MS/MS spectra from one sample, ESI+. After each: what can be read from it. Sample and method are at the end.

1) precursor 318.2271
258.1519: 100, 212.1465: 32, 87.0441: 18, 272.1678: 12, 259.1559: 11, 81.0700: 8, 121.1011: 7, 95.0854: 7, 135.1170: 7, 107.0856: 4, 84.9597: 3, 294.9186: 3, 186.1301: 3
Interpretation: Composition C16H32NO5+; not identified further. This scan alone may not settle the call. Some main peaks are unassigned, so the spectrum may be mixed. tR 4.5 min.

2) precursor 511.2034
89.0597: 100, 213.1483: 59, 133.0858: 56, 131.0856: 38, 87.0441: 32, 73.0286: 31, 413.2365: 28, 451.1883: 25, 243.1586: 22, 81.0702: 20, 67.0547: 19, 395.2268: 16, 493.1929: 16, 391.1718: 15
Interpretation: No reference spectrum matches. No confident formula. Precursor loses H2O to 493.1929. Small ions: 131.0856 C10H11+, 89.0597 C4H9O2+, 87.0441 C4H7O2+, 81.0702 C6H9+, 73.0286 C3H5O2+, 67.0547 C5H7+. tR 4.5 min.

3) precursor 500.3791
59.0496: 100 <C3H7O+>, 117.0910: 43 <C6H13O2+>, 175.1328: 15 <C9H19O3+>, 57.0340: 7 <C3H5O+>, 89.0597: 5 <C4H9O2+ (piece *COC(C)CO)>, 233.1747: 5 <C12H25O4+>, 115.0753: 4, 447.3467: 3
Interpretation: [M+NH4]+ of C24H50O9, probably PPG (8), CC(O)COC(C)COC(C)COC(C)COC(C)COC(C)COC(C)COC(C)CO. Estimated probability 0.72. tR 4.5 min.
Chance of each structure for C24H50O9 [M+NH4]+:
- PPG (8), CC(O)COC(C)COC(C)COC(C)COC(C)COC(C)COC(C)COC(C)CO (72%)
- CC(O)COC(C)COC(C)COC(C)COCC(C)OCC(C)OCC(C)OCC(C)O (6%)
- something else (22%)

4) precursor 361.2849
361.2849: 100 <C22H37N2O2+ precursor>, 225.1486: 54, 165.1274: 39 <C11H17O+>, 123.0804: 17 <C8H11O+>, 105.0698: 15 <C8H9+>, 107.0854: 9 <C8H11+>, 147.1167: 8 <C11H15+>, 305.2218: 7 <C18H29N2O2+ loss of C4H8>, 121.1011: 7 <C9H13+>, 93.0698: 6 <C7H9+>, 95.0855: 6 <C7H11+>, 123.1167: 6 <C9H15+>, 81.0700: 5 <C6H9+>, 338.9113: 4
Interpretation: Best ion formula, uncertain: C22H37N2O2+. May be an in-source fragment. Estimated probability 0.52. tR 4.5 min.

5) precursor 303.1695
303.1700: 100 <C17H23N2O3+ precursor>, 243.1489: 83 <C15H19N2O+ loss of C2H4O2>, 205.0909: 37, 107.0855: 23 <C8H11+>, 125.0962: 17 <C8H13O+>, 79.0545: 15 <C6H7+>, 166.0863: 15 <C9H12NO2+>, 86.0964: 14 <C5H12N+>, 81.0700: 9 <C6H9+>, 244.1516: 7, 180.1021: 7 <C10H14NO2+>, 123.0439: 6 <C7H7O2+>, 185.1182: 6 <C10H17O3+>, 148.0756: 6 <C9H10NO+>
Interpretation: Ion C17H23N2O3+, likely [M+H]+ of C17H22N2O3; structure open. This scan alone may not settle the call. Estimated probability 0.84. tR 4.6 min.
Chance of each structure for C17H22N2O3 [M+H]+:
- CCC1=C(C)C(=O)NC1=Cc1[nH]c(C)c(CCC(=O)O)c1C (29%)
- CCC1=C(CC)C(=Cc2[nH]cc(CCC(=O)O)c2C)NC1=O (3%)
- something else (68%)

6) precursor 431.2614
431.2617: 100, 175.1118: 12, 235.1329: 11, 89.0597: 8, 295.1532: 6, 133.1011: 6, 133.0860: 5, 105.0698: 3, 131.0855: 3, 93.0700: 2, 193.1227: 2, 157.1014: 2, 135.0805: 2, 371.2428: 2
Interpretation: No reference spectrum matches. Ranked ion formulas (unconfirmed): C22H39O8+ (90% of fragment height). Small ions: 157.1014 C12H13+, 135.0805 C9H11O+, 131.0855 C10H11+, 105.0698 C8H9+, 93.0700 C7H9+, 89.0597 C4H9O2+. tR 4.6 min.

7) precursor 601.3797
143.1067: 100 <C8H15O2+>, 89.0598: 58 <C4H9O2+>, 213.1485: 45 <C12H21O3+>, 133.0858: 31, 87.0442: 12 <C4H7O2+>, 214.1521: 10, 177.1121: 9 <C8H17O4+>, 73.0287: 9 <C3H5O2+>, 81.0700: 6 <C6H9+>, 71.0859: 5 <C5H11+>, 123.1162: 5 <C9H15+>, 102.0672: 5, 144.1103: 4, 129.0915: 4
Interpretation: Best ion formula, uncertain: C28H57O13+. Estimated probability 0.56. tR 4.6 min.
Chance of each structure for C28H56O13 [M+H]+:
- CCCCCC(=O)OCCOCCOCCOCCOCCOCCOCCOCCOCCOCCOCCO (37%)
- CCC(C)(C)C(=O)OCCOCCOCCOCCOCCOCCOCCOCCOCCOCCOCCO (4%)
- something else (59%)

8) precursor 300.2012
89.0597: 100 <C4H9O2+>, 133.0859: 58, 283.1746: 36 <C12H27O7+ loss of NH3>, 215.0701: 21, 112.0757: 18, 177.1124: 16, 169.0648: 13, 69.0702: 9 <C5H9+>, 236.9210: 9, 86.0965: 8, 95.0854: 8 <C7H11+>, 81.0700: 7 <C6H9+>, 121.1010: 7 <C9H13+>, 204.9333: 6
Interpretation: [M+NH4]+ of C12H26O7; best candidate, uncertain: Hexaethylene glycol, OCCOCCOCCOCCOCCOCCO. Estimated probability 0.57. tR 4.6 min.
Chance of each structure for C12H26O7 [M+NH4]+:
- Hexaethylene glycol, OCCOCCOCCOCCOCCOCCO (57%)
- something else (43%)

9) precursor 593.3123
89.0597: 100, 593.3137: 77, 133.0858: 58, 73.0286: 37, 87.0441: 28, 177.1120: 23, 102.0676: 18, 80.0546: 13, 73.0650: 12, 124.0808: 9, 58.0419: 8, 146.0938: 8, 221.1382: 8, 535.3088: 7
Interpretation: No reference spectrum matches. No confident formula. Small ions: 89.0597 C4H9O2+, 87.0441 C4H7O2+, 73.0650 C4H9O+, 73.0286 C3H5O2+. tR 4.6 min.

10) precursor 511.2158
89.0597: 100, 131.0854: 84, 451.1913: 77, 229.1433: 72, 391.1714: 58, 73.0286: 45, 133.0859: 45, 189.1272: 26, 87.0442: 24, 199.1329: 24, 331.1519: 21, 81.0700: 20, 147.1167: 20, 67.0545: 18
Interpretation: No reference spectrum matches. No confident formula. Precursor loses C6H12O6 to 331.1519. Small ions: 147.1167 C11H15+, 131.0854 C10H11+, 89.0597 C4H9O2+, 87.0442 C4H7O2+, 81.0700 C6H9+, 73.0286 C3H5O2+, 67.0545 C5H7+. tR 4.6 min.

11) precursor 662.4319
143.1066: 100 <C8H15O2+ (piece *CCOC(=O)CCCCC)>, 89.0597: 18 <C4H9O2+ (piece *CCOCCO)>, 133.0858: 11, 144.1099: 4, 71.0857: 3
Interpretation: [M+NH4]+ of C30H60O14, probably CCCCCC(=O)OCCOCCOCCOCCOCCOCCOCCOCCOCCOCCOCCOCCO. Likely class: Fatty Acyls. Estimated probability 0.74. tR 4.6 min.
Chance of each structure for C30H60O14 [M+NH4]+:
- CCCCCC(=O)OCCOCCOCCOCCOCCOCCOCCOCCOCCOCCOCCOCCO (74%)
- something else (26%)

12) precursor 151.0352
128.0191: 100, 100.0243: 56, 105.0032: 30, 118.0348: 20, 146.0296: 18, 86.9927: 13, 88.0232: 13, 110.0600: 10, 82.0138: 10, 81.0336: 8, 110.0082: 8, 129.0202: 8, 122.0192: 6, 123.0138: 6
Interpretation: Reads as magnesium adduct ion (MgC5H7N2O2+). This scan alone may not settle the call. Estimated probability 0.77. tR 4.6 min.

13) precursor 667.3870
667.3876: 100 <C30H60NaO14+ precursor>, 89.0598: 27 <C4H9O2+>, 133.0858: 14, 87.0441: 10 <C4H7O2+>, 171.1376: 6 <C10H19O2+>, 73.0287: 5 <C3H5O2+>, 177.1124: 5 <C8H17O4+>, 131.0702: 2 <C6H11O3+>, 80.0545: 1, 73.0647: 1 <C4H9O+>, 551.2988: 1, 71.0494: 1, 400.4773: 1, 81.0699: 1
Interpretation: [M+Na]+ of C30H60O14; best candidate, uncertain: CCCCCC(=O)OCCOCCOCCOCCOCCOCCOCCOCCOCCOCCOCCOCCO. Likely class: Fatty Acyls. Another ion of the same compound would help confirm this. Estimated probability 0.70. tR 4.6 min.

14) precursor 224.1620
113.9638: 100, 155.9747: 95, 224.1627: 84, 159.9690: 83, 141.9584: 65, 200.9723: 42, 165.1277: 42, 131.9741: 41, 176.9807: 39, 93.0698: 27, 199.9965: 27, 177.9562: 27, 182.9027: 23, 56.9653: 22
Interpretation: Composition C11H23NNaO2+; not identified further. Another ion of the same compound would help confirm this. Some main peaks are unassigned, so the spectrum may be mixed. tR 4.6 min.

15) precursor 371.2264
89.0597: 100 <C4H9O2+ (piece *CCOCCO)>, 133.0858: 56, 83.0493: 13 <C5H7O+>, 177.1125: 10 <C8H17O4+ (piece *CCOCCOCCOCCO)>, 87.0442: 8 <C4H7O2+>, 149.0961: 8 <C10H13O+>, 131.0854: 7 <C10H11+>, 81.0700: 7 <C6H9+>, 73.0286: 6 <C3H5O2+>, 95.0855: 5 <C7H11+>, 107.0855: 5 <C8H11+>, 310.1688: 5, 93.0699: 5 <C7H9+>, 125.0960: 4 <C8H13O+>
Interpretation: [M+H]+ of C16H34O9, probably Octaethylene glycol, OCCOCCOCCOCCOCCOCCOCCOCCO. Likely class: Organooxygen compounds. Estimated probability 0.87. tR 4.6 min.
Chance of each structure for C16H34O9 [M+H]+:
- Octaethylene glycol, OCCOCCOCCOCCOCCOCCOCCOCCO (87%)
- something else (13%)

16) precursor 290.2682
290.2684: 100 <C16H36NO3+ precursor>, 228.2322: 53 <C14H30NO+ loss of C2H6O2>, 88.0757: 12 <C4H10NO+>, 102.0913: 9 <C5H12NO+>, 70.0654: 5 <C4H8N+>, 272.2579: 4 <C16H34NO2+ loss of H2O>, 229.2356: 4, 153.1274: 3 <C10H17O+>, 57.0703: 2, 135.1168: 2, 71.0494: 2
Interpretation: [M+H]+ of C16H35NO3; probably 2-[decyl-[2-(2-hydroxyethoxy)ethyl]amino]ethanol, CCCCCCCCCCN(CCO)CCOCCO or a near isomer. Likely class: Organonitrogen compounds. Estimated probability 0.73. tR 4.6 min.
Chance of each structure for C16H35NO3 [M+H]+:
- 2-[decyl-[2-(2-hydroxyethoxy)ethyl]amino]ethanol, CCCCCCCCCCN(CCO)CCOCCO (73%)
- something else (27%)

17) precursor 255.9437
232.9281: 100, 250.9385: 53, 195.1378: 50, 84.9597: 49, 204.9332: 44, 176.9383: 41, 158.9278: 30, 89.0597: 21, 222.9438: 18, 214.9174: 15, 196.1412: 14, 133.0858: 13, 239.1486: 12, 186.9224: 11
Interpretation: Likely inorganic or metal-containing ion. Estimated probability 0.80. tR 4.6 min.

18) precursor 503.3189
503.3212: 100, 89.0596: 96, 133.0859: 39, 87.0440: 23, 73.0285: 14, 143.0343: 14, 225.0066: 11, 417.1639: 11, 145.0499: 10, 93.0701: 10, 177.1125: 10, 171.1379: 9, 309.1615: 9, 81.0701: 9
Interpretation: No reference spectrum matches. No confident formula. Small ions: 93.0701 C7H9+, 89.0596 C4H9O2+, 87.0440 C4H7O2+, 81.0701 C6H9+, 73.0285 C3H5O2+. tR 4.7 min.

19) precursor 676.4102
143.1066: 100 <C8H15O2+ (piece *CCOC(=O)CCCCC)>, 89.0597: 49 <C4H9O2+>, 133.0859: 27, 87.0441: 17 <C4H7O2+>, 103.0389: 13 <C4H7O3+ (piece *CCOCC(=O)O)>, 73.0286: 11 <C3H5O2+>, 177.1119: 9 <C8H17O4+>, 80.0545: 5, 144.1098: 4, 73.0649: 4, 243.1592: 3, 102.0676: 3, 131.0702: 3
Interpretation: [M+NH4]+ of C30H58O15, probably CCCCCC(=O)OCCOCCOCCOCCOCCOCCOCCOCCOCCOCCOCCOCC(=O)O. Likely class: Carboxylic acids and derivatives. Estimated probability 0.72. tR 4.7 min.
Chance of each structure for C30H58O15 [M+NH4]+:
- CCCCCC(=O)OCCOCCOCCOCCOCCOCCOCCOCCOCCOCCOCCOCC(=O)O (72%)
- something else (28%)

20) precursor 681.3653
89.0597: 100 <C4H9O2+>, 133.0860: 51, 87.0440: 34 <C4H7O2+>, 681.3658: 32 <C30H58NaO15+ precursor>, 73.0287: 26 <C3H5O2+>, 177.1121: 18 <C8H17O4+>, 80.0545: 16, 102.0676: 11, 73.0650: 9 <C4H9O+>, 447.3472: 4 <C28H47O4+>, 90.0630: 4, 124.0801: 4, 81.0697: 4 <C6H9+>, 131.0852: 4 <C10H11+>
Interpretation: [M+Na]+ of C30H58O15; best candidate, uncertain: CCCCCC(=O)OCCOCCOCCOCCOCCOCCOCCOCCOCCOCCOCCOCC(=O)O. Likely class: Carboxylic acids and derivatives. Another ion of the same compound would help confirm this. Estimated probability 0.68. tR 4.7 min.

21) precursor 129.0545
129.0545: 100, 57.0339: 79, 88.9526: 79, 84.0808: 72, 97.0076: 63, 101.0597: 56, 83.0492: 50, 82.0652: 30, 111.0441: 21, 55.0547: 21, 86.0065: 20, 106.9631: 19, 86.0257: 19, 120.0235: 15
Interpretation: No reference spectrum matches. No confident formula. Precursor loses H2O to 111.0441, CO to 101.0597, CH2O2 to 83.0492, C2H2O3 to 55.0547. Small ions: 111.0441 C6H7O2+, 101.0597 C5H9O2+, 83.0492 C5H7O+, 57.0339 C3H5O+, 55.0547 C4H7+. tR 4.7 min.

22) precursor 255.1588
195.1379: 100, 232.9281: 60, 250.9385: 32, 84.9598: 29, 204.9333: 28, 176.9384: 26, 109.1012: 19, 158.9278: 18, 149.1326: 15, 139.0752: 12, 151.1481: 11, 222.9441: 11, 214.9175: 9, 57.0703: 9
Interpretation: Ion C14H23O4+, likely [M+H]+ of C14H22O4; structure open. Some main peaks are unassigned, so the spectrum may be mixed. tR 4.7 min.

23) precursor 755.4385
89.0597: 100 <C4H9O2+>, 133.0858: 62, 755.4400: 54 <C34H68NaO16+ precursor>, 87.0442: 33 <C4H7O2+>, 171.1382: 31 <C10H19O2+>, 73.0287: 24 <C3H5O2+>, 177.1128: 9 <C8H17O4+>, 79.0545: 7 <C6H7+>, 91.0544: 7 <C7H7+>, 105.0694: 7 <C8H9+>, 90.0631: 6, 95.0852: 6 <C7H11+>, 81.0337: 6 <C5H5O+>, 73.0649: 6 <C4H9O+>
Interpretation: Ion C34H68NaO16+, likely [M+Na]+ of C34H68O16; structure open. Another ion of the same compound would help confirm this. Estimated probability 0.77. tR 4.7 min.

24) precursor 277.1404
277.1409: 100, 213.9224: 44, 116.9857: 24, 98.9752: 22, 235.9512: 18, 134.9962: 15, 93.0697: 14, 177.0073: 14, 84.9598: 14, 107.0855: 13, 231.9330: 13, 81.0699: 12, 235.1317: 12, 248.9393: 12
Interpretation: Best ion formula, uncertain: C14H22NaO4+. This scan alone may not settle the call. tR 4.7 min.

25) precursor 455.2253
455.2239: 100 <C21H36NaO9+ precursor>, 85.0649: 75 <C5H9O+>, 395.2047: 61 <C19H32NaO7+ loss of C2H4O2>, 133.1011: 25, 335.1820: 23 <C17H28NaO5+>, 95.0855: 23 <C7H11+>, 171.1379: 21 <C10H19O2+>, 119.0855: 20 <C9H11+>, 175.1481: 20 <C13H19+>, 71.0494: 19 <C4H7O+>, 67.0545: 17 <C5H7+>, 91.0542: 16 <C7H7+>, 105.0699: 16 <C8H9+>, 109.1012: 15 <C8H13+>
Interpretation: Ion C21H36NaO9+, likely [M+Na]+ of C21H36O9; structure open. Estimated probability 0.78. tR 4.7 min.

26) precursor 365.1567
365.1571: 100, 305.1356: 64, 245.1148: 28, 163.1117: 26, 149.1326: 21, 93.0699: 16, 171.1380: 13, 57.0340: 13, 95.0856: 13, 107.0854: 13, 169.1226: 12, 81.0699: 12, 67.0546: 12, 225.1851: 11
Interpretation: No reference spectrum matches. No confident formula. Precursor loses C2H4O2 to 305.1356. Small ions: 171.1380 C10H19O2+, 169.1226 C10H17O2+, 163.1117 C11H15O+, 149.1326 C11H17+, 107.0854 C8H11+, 95.0856 C7H11+, 93.0699 C7H9+, 81.0699 C6H9+, 67.0546 C5H7+, 57.0340 C3H5O+. tR 4.7 min.

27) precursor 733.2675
89.0597: 100 <C4H9O2+>, 213.1484: 76 <C12H21O3+>, 133.0858: 62, 73.0286: 49 <C3H5O2+>, 87.0441: 29 <C4H7O2+>, 229.1436: 28 <C12H21O4+>, 177.1127: 15 <C8H17O4+>, 733.2632: 14 <C34H46NaO16+ precursor>, 243.1587: 14 <C13H23O4+>, 214.1525: 12, 81.0700: 12 <C6H9+>, 80.0547: 9, 239.1641: 9 <C14H23O3+>, 67.0547: 8 <C5H7+>
Interpretation: Ion C34H46NaO16+, likely [M+Na]+ of C34H46O16; structure open. Another ion of the same compound would help confirm this. Estimated probability 0.71. tR 4.7 min.

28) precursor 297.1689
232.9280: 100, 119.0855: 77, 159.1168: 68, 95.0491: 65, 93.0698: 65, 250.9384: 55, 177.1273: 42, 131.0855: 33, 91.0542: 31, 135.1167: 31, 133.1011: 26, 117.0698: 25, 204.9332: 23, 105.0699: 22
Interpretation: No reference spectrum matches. No confident formula. Precursor loses C6H10O5 to 135.1167. Small ions: 159.1168 C12H15+, 135.1167 C10H15+, 131.0855 C10H11+, 119.0855 C9H11+, 117.0698 C9H9+, 105.0699 C8H9+, 95.0491 C6H7O+, 93.0698 C7H9+, 91.0542 C7H7+. tR 4.7 min.

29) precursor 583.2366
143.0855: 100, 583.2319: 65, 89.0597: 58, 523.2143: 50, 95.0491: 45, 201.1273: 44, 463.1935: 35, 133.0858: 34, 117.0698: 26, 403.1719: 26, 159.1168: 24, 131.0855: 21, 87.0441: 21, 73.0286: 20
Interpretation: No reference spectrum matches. Ranked ion formulas (unconfirmed): C26H40NaO13+ (100% of fragment height). Precursor loses C2H4O2 to 523.2143, C6H12O6 to 403.1719. Small ions: 159.1168 C12H15+, 143.0855 C11H11+, 131.0855 C10H11+, 117.0698 C9H9+, 95.0491 C6H7O+, 89.0597 C4H9O2+, 87.0441 C4H7O2+, 73.0286 C3H5O2+. tR 4.7 min.

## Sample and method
Sample origin: Homo sapiens
MS platform: Q Exactive
Study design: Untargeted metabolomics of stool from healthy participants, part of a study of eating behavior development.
Clinical group: healthy
Material: stool
Method: C18 RP-UHPLC, Q Exactive, positive mode
Extract: ethanol-water (9:1)
Title: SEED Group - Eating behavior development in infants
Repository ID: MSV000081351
